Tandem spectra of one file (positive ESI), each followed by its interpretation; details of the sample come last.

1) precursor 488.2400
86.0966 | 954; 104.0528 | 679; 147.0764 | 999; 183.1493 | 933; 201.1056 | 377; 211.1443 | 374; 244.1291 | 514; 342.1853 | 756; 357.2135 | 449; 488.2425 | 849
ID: Small ions: 147.0764 C5H11N2O3+, 86.0966 C5H12N+. Commonly read as 86.0966 (leucine or isoleucine immonium), though other structures fit. Formula: undetermined. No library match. RT 1.7 min.

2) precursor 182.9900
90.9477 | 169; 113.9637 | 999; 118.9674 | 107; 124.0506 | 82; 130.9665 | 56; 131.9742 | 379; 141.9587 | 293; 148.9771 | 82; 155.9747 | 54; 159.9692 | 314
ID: Likely inorganic or metal-containing ion. Estimated probability 0.80. RT 7.7 min.

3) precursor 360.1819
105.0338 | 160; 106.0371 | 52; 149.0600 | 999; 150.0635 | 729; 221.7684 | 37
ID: Best ion formula, uncertain: C20H26NO5+. Estimated probability 0.53. RT 5.0 min.

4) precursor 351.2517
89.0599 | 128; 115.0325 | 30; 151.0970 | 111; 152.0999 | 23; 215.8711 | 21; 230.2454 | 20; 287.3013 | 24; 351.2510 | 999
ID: Small ions: 89.0599 C4H9O2+. Commonly read as 89.0599 (polyethylene glycol unit), though other structures fit. Candidate ion formulas, none certain: C21H35O4+ (score 0.14, explains 47%). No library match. RT 5.6 min.

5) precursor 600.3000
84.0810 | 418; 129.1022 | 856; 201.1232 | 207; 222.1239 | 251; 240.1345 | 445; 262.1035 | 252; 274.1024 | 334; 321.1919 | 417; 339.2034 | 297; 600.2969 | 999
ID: Ion C25H42N7O10+, likely [M+H]+ of C25H41N7O10; structure open. A better scan would help confirm this. Estimated probability 0.90. RT 0.6 min.
Possible structures for C25H41N7O10 [M+H]+ (probability): CC(C)C(NC(=O)C(CCCCN)NC(=O)C1CCC(=O)N1)C(=O)NC(CC(N)=O)C(=O)NC(CCC(=O)O)C(=O)O (in silico) 12%; none of these 88%

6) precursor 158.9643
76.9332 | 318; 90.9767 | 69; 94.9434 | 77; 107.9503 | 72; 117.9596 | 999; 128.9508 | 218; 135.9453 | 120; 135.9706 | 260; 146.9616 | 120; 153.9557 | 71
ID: Likely inorganic or metal-containing ion. Estimated probability 0.80. RT 7.7 min.

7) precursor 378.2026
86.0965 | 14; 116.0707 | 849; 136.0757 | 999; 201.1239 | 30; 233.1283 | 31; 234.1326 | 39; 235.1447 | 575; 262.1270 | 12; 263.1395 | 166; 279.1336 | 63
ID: Tentatively Tyr-Val-Pro, CC(C)C(NC(=O)C(N)Cc1ccc(O)cc1)C(=O)N1CCCC1C(=O)O or a related isomer (C19H27N3O5, [M+H]+). Class: Carboxylic acids and derivatives. Estimated probability 0.52. RT 1.4 min.
Possible structures for C19H27N3O5 [M+H]+ (probability): Val-Tyr-Pro, CC(C)C(N)C(=O)NC(Cc1ccc(O)cc1)C(=O)N1CCCC1C(=O)O 27%; Tyr-Val-Pro, CC(C)C(NC(=O)C(N)Cc1ccc(O)cc1)C(=O)N1CCCC1C(=O)O 20%; none of these 53%

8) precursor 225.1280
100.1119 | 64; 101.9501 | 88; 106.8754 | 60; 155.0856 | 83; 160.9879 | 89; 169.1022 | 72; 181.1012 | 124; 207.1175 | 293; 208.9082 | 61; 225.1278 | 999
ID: Neutral losses: H2O to 207.1175. Best ion formula, uncertain: C16H17O+. Estimated probability 0.79. RT 4.0 min.
Possible structures for C16H16O [M+H]+ (probability): 1-[(1R,2S)-1,2-dimethyl-2H-acenaphthylen-1-yl]ethanone, CC(=O)C1(C)c2cccc3cccc(c23)C1C 27%; CC12CCCC13C(=CC2=O)Cc1ccccc13 10%; CC12C=CC(C)(O1)C1C2=CCc2ccccc21 10%; none of these 53%

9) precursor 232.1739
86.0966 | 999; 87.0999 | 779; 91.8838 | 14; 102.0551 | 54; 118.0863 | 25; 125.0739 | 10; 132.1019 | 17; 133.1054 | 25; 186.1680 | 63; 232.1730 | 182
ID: Small ions: 86.0966 C5H12N+. Commonly read as 86.0966 (leucine or isoleucine immonium), though other structures fit. Formula: undetermined. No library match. RT 0.9 min.

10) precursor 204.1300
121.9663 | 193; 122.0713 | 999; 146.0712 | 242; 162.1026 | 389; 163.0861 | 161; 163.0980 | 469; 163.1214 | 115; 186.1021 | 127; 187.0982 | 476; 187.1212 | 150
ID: Formula: undetermined. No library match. RT 7.7 min.

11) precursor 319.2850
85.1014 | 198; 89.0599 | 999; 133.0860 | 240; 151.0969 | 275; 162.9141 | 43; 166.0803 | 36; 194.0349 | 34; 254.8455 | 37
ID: Likely Triethylene Glycol Monododecyl Ether, CCCCCCCCCCCCOCCOCCOCCO or a close isomer (C18H38O4, [M+H]+). Class: Organooxygen compounds. Estimated probability 0.79. RT 5.5 min.
Possible structures for C18H38O4 [M+H]+ (probability): Triethylene Glycol Monododecyl Ether, CCCCCCCCCCCCOCCOCCOCCO 79%; none of these 21%

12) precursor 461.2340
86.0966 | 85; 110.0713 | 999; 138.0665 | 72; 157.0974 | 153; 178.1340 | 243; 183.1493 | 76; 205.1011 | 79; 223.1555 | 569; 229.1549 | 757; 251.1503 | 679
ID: Small ions: 157.0974 C7H13N2O2+, 86.0966 C5H12N+. Candidate ion formulas, none certain: C22H33N6O3S+ (score 0.09, explains 95%). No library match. RT 2.3 min.

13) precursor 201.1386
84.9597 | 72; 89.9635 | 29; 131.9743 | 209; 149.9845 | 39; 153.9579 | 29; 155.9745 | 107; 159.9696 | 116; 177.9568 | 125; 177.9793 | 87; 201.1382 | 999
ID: Likely inorganic or metal-containing ion. Estimated probability 0.80. RT 8.6 min.

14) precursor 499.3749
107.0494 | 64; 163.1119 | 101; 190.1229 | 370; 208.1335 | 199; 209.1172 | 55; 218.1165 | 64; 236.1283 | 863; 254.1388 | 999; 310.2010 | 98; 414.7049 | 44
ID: Best ion formula, uncertain: C27H51N2O6+. Estimated probability 0.61. RT 5.7 min.

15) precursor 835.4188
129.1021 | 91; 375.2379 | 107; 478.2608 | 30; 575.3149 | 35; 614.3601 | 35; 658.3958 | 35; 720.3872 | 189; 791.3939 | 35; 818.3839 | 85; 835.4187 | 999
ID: Ion formula C36H60N8NaO13+; adduct and structure open. Another ion of the same compound would help confirm this. RT 2.1 min.

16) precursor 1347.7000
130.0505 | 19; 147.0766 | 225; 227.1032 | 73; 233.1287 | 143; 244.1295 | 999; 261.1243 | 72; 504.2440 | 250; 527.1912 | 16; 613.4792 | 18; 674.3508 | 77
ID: Best ion formula, uncertain: C64H95N14O18+. Estimated probability 0.88. RT 1.9 min.
Possible structures for C32H47N7O9 [2M+H]+ (probability): CC(N)C(=O)NC(C(=O)N1CCCC1C(=O)NC(Cc1ccc(O)cc1)C(=O)N1CCCC1C(=O)NC(CCC(N)=O)C(=O)O)C(C)C 30%; CCC(C)C(NC(=O)CN)C(=O)N1CCCC1C(=O)NC(Cc1ccc(O)cc1)C(=O)N1CCCC1C(=O)NC(CCC(N)=O)C(=O)O (in silico) 6%; none of these 64%

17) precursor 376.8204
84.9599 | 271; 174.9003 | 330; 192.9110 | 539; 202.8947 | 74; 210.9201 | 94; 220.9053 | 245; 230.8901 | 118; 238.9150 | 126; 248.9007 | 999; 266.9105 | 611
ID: Likely inorganic or metal-containing ion. Estimated probability 0.80. RT 7.8 min.

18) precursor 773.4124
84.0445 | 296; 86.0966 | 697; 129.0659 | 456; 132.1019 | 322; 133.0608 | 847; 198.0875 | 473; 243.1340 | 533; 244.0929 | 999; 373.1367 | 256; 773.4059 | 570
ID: Small ions: 129.0659 C5H9N2O2+, 86.0966 C5H12N+, 84.0445 C4H6NO+. Commonly read as 86.0966 (leucine or isoleucine immonium), 84.0445 (glutamate or glutamine fragment), though other structures fit. Formula: undetermined. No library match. RT 2.3 min.

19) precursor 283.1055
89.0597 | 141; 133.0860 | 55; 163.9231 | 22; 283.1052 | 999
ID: Tentatively cyclo(tyrosyl-prolyl), O=C1NC(Cc2ccc(O)cc2)C(=O)N2CCCC12 or a related isomer (C14H16N2O3, [M+Na]+). Class: Carboxylic acids and derivatives. Estimated probability 0.60. RT 1.5 min.
Possible structures for C14H16N2O3 [M+Na]+ (probability): cyclo(tyrosyl-prolyl), O=C1NC(Cc2ccc(O)cc2)C(=O)N2CCCC12 60%; none of these 40%

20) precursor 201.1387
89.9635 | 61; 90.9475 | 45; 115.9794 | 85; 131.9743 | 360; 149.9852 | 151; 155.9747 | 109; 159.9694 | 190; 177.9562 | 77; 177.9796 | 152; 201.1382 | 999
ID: Likely inorganic or metal-containing ion. Estimated probability 0.80. RT 8.1 min.

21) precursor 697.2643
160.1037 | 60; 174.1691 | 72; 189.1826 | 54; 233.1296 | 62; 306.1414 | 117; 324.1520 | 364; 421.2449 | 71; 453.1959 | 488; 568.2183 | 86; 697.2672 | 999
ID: Ion C27H42N6NaO14+, likely [M+Na]+ of C27H42N6O14; structure open. A better scan would help confirm this. Estimated probability 0.82. RT 1.4 min.

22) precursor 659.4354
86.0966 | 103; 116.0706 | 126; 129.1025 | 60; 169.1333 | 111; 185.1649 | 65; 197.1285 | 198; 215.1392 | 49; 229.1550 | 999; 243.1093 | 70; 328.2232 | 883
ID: Small ions: 129.1025 C6H13N2O+, 116.0706 C5H10NO2+, 86.0966 C5H12N+. Candidate ion formulas, none certain: C31H59N6O9+ (score 0.15, explains 100%). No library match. RT 1.9 min.

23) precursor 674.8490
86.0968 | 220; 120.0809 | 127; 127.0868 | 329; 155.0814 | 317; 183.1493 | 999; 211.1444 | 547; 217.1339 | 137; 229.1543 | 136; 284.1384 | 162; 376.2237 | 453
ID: Small ions: 127.0868 C6H11N2O+, 120.0809 C8H10N+, 86.0968 C5H12N+. Commonly read as 86.0968 (leucine or isoleucine immonium), though other structures fit. Formula: undetermined. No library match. RT 3.3 min.

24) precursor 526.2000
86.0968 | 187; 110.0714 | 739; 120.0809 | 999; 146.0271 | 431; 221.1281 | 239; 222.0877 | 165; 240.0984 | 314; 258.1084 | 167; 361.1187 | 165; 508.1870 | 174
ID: Neutral losses: H2O to 508.1870. Small ions: 120.0809 C8H10N+, 86.0968 C5H12N+. Commonly read as 120.0809 (phenylalanine immonium), 86.0968 (leucine or isoleucine immonium), though other structures fit. Formula: undetermined. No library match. RT 1.8 min.

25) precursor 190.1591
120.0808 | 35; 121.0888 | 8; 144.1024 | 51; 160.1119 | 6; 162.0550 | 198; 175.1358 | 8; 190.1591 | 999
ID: Small ions: 120.0808 C8H10N+. Commonly read as 120.0808 (phenylalanine immonium), though other structures fit. Formula: undetermined. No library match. RT 1.5 min.

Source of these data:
The study covers: Pseudomonas, Bacillus
MS platform: Q Exactive
Study design: Time course of interaction between Pseudomonas and Bacillus in LB medium, sampled at 24, 48, 72 and 96 hours. Cultures include Bacillus strain 3610, Pseudomonas strain 1606, a T6SS-related strain and a triple mutant, plus LB medium controls.
Sample: time: 24 hours
Project: Pseud Bac timecourse
